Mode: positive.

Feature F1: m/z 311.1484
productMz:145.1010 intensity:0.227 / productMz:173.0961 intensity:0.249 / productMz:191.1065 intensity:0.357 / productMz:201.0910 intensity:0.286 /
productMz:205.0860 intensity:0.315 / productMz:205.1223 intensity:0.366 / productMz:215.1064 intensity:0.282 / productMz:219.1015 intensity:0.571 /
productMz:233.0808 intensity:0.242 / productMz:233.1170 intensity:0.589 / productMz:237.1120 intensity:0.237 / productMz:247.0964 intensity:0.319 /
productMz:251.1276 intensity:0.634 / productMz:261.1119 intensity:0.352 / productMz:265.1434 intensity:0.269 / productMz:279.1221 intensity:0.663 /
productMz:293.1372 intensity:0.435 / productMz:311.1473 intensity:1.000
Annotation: Losses from the precursor: CH4O to 279.1221, CH2O2 to 265.1434, C2H4O2 to 251.1276. Low-mass fragments fit 145.1010 C11H13+. No formula scored well. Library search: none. tR 7.0 min.

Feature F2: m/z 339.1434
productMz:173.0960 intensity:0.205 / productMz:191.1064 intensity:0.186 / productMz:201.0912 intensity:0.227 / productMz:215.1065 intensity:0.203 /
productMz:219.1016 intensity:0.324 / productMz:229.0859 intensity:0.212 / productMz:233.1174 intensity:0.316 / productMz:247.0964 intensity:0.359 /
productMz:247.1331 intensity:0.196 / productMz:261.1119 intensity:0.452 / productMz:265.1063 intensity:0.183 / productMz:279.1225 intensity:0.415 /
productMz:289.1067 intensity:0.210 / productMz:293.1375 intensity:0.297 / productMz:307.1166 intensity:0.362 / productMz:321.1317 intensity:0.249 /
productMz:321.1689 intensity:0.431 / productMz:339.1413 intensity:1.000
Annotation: Losses from the precursor: CH2O2 to 293.1375, C2H4O2 to 279.1225. Low-mass fragments fit 173.0960 C12H13O+. No formula scored well. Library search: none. tR 6.7 min.

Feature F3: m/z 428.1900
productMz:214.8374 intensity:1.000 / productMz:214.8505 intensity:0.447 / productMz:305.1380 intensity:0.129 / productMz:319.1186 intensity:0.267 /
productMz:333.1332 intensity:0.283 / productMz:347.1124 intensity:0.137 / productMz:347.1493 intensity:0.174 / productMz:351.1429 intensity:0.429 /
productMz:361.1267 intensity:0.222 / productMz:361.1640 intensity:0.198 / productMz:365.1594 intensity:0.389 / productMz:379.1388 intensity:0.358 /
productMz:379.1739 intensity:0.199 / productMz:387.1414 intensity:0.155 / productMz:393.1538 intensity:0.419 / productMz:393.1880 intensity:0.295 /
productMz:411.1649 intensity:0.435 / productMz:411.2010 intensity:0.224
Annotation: Tentative composition C20H30NO9+. A better scan would help confirm this. tR 6.9 min.

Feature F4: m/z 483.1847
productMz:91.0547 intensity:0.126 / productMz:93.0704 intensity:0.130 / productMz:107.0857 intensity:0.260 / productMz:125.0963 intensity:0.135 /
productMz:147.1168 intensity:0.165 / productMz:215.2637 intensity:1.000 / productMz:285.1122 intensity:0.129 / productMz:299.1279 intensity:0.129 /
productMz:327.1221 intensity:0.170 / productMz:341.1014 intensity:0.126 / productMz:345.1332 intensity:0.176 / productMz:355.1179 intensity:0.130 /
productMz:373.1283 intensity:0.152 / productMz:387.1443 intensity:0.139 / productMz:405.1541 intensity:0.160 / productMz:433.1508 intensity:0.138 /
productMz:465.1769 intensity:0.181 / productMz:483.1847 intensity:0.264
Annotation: Ion C23H31O11+, likely [M+H]+ of C23H30O11; structure open. A better scan would help confirm this. (p = 0.78). tR 6.6 min.
Annotated peaks: m/z 91.0547 C7H7+; m/z 93.0704 C7H9+; m/z 107.0857 C8H11+; m/z 125.0963 C8H13O+; m/z 147.1168 C11H15+; m/z 285.1122 C17H17O4+; m/z 299.1279 C18H19O4+; m/z 345.1332 C19H21O6+; m/z 355.1179 C20H19O6+; m/z 373.1283 C20H21O7+; m/z 387.1443 C21H23O7+ (C2H8O4 lost); m/z 405.1541 C21H25O8+ (C2H6O3 lost); m/z 433.1508 C22H25O9+ (CH6O2 lost); m/z 465.1769 C23H29O10+ (H2O lost); m/z 483.1847 C23H31O11+ precursor

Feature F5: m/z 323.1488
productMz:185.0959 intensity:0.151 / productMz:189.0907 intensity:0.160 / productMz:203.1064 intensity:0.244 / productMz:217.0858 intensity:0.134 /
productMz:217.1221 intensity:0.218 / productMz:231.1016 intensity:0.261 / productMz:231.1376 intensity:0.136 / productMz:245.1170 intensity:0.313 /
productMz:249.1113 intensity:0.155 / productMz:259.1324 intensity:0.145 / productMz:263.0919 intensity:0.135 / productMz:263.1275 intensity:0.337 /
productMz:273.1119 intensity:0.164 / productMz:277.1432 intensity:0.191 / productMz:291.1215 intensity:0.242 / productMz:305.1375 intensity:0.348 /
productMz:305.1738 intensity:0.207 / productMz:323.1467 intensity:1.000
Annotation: Losses from the precursor: CH2O2 to 277.1432, C2H4O2 to 263.1275, CH2O2 + H2O to 259.1324. No formula scored well. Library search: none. tR 7.0 min.

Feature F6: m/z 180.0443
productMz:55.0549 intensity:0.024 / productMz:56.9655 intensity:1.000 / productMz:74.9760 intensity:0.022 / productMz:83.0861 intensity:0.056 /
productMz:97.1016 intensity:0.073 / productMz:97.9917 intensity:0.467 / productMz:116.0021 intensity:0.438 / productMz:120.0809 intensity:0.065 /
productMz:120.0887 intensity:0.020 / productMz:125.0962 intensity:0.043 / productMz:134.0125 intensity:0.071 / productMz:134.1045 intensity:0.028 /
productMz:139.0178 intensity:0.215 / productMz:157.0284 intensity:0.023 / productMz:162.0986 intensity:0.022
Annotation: Reads as calcium adduct ion (CaC6H10N3O+). (p = 0.90). tR 6.9 min.

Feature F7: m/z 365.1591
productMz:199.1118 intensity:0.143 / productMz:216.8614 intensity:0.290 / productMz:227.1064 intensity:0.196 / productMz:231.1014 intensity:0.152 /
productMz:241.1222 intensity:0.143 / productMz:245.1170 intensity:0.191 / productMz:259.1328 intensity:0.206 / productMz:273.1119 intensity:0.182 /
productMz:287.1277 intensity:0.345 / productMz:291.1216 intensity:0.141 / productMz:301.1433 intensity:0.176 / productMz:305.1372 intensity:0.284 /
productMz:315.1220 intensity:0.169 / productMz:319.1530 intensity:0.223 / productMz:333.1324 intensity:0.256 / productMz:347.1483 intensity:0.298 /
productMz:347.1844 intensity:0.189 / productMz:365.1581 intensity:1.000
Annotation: Ion C19H25O7+, likely [M+H]+ of C19H24O7; structure open. (p = 0.86). tR 6.6 min.
Annotated peaks: m/z 199.1118 C14H15O+; m/z 227.1064 C15H15O2+; m/z 231.1014 C14H15O3+; m/z 241.1222 C16H17O2+; m/z 245.1170 C15H17O3+; m/z 259.1328 C16H19O3+; m/z 273.1119 C16H17O4+ (C3H8O3 lost); m/z 287.1277 C17H19O4+ (C2H6O3 lost); m/z 301.1433 C18H21O4+ (CH2O2 + H2O lost); m/z 365.1581 C19H25O7+ precursor

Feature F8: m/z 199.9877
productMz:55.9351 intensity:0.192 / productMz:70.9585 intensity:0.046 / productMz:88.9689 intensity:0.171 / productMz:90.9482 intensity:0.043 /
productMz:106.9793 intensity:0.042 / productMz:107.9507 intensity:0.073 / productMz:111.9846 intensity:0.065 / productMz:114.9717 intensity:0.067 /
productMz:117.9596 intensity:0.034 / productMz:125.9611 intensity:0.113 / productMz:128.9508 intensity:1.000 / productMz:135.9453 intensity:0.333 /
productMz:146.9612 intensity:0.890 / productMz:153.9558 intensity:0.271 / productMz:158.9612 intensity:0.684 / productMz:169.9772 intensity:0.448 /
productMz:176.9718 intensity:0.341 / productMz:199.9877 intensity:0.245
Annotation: Reads as inorganic or metal-containing ion. (p = 0.80). tR 6.7 min.

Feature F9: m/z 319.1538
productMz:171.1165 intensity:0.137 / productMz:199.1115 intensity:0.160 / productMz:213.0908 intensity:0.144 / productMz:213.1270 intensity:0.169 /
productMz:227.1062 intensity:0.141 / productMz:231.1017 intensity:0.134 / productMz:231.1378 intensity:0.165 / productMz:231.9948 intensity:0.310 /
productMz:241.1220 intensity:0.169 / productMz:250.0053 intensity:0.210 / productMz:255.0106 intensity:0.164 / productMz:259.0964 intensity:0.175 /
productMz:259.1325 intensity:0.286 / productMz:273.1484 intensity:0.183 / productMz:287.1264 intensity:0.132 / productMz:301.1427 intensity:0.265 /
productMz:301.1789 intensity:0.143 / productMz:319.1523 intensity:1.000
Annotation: Losses from the precursor: CH2O2 to 273.1484, C2H4O2 to 259.1325. No formula scored well. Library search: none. tR 7.0 min.

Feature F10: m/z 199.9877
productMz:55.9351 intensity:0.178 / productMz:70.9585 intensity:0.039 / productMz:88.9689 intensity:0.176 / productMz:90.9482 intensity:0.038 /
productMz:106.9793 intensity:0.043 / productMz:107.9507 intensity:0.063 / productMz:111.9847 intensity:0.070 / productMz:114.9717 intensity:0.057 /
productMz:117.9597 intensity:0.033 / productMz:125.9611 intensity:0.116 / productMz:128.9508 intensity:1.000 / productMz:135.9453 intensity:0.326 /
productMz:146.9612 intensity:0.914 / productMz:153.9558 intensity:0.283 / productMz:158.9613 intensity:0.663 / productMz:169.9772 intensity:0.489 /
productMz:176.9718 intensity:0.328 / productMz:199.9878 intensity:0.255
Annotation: Reads as inorganic or metal-containing ion. (p = 0.80). tR 6.8 min.

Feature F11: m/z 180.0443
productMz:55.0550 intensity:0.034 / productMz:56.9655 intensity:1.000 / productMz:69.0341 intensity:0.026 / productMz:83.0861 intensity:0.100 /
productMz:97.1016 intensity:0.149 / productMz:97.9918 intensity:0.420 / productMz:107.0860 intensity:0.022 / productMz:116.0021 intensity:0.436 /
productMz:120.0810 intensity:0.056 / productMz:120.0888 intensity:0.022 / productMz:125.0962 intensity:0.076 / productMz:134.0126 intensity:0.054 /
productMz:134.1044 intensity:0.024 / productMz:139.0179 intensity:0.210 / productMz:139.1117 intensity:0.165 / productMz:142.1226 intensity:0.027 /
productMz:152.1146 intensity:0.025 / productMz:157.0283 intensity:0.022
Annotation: Reads as calcium adduct ion (CaC6H10N3O+). (p = 0.90). tR 6.6 min.

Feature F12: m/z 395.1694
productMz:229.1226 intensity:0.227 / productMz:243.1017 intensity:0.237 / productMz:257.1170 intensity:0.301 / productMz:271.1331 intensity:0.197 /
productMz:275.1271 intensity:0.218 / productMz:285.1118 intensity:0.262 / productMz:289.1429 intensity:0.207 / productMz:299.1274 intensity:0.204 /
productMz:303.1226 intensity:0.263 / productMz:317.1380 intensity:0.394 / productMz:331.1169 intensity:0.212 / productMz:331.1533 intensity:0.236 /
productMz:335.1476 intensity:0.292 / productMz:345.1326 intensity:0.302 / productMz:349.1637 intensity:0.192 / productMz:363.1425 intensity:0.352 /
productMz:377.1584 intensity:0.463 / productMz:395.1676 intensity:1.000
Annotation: Losses from the precursor: CH2O2 + H2O to 331.1533. No formula scored well. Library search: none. tR 6.9 min.

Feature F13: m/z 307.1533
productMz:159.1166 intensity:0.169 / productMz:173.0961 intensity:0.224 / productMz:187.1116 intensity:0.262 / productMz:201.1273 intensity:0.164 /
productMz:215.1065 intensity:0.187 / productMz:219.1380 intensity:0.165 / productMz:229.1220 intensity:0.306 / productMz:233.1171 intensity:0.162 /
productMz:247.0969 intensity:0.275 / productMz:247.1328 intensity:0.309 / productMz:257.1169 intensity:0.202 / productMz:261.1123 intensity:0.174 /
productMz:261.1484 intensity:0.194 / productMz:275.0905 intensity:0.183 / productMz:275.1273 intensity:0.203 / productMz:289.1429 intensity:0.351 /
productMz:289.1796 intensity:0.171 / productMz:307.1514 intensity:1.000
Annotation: Losses from the precursor: H2O to 289.1429, CH4O to 275.1273, CH2O2 to 261.1484, C2H4O2 to 247.1328. Low-mass fragments fit 173.0961 C12H13O+. No formula scored well. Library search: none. tR 6.7 min.

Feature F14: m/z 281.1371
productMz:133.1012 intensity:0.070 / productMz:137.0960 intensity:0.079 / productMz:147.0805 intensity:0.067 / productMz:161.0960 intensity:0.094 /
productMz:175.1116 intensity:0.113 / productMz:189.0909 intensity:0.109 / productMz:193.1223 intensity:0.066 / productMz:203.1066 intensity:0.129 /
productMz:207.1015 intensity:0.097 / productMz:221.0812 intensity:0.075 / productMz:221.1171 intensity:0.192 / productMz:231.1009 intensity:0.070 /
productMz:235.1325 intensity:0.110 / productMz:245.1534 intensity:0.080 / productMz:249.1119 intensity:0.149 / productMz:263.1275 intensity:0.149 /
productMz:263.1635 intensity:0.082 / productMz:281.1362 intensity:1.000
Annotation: Losses from the precursor: H2O to 263.1275, CH4O to 249.1119, CH2O2 to 235.1325, C2H4O2 to 221.1171. Low-mass fragments fit 161.0960 C11H13O+, 137.0960 C9H13O+, 133.1012 C10H13+. No formula scored well. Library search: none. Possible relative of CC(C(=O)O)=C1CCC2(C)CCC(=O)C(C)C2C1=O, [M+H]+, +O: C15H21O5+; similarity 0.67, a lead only. tR 6.8 min.

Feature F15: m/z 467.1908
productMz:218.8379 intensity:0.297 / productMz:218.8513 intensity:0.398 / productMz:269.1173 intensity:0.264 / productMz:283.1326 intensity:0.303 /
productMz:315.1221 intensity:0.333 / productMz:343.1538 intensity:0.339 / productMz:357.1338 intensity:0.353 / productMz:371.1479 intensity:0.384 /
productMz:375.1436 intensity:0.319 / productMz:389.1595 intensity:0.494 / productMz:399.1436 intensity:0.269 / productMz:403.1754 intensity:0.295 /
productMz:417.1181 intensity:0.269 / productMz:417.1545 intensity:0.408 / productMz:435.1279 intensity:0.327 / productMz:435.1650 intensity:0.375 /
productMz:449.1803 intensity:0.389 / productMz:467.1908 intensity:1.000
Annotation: Ion C23H31O10+, likely [M+H]+ of C23H30O10; structure open. (p = 0.82). tR 6.6 min.
Annotated peaks: m/z 269.1173 C17H17O3+; m/z 283.1326 C18H19O3+; m/z 343.1538 C20H23O5+; m/z 357.1338 C20H21O6+; m/z 375.1436 C20H23O7+ (C3H8O3 lost); m/z 389.1595 C21H25O7+ (C2H6O3 lost); m/z 399.1436 C22H23O7+ (CH8O3 lost); m/z 403.1754 C22H27O7+ (CH2O2 + H2O lost); m/z 417.1545 C22H25O8+ (CH6O2 lost); m/z 435.1650 C22H27O9+ (CH4O lost); m/z 449.1803 C23H29O9+ (H2O lost); m/z 467.1908 C23H31O10+ precursor

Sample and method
Source given for the study: environmental samples
Material: algae extract 15% in marine DOM
Extract: PPL solid-phase extraction
Method: laboratory 8
Study: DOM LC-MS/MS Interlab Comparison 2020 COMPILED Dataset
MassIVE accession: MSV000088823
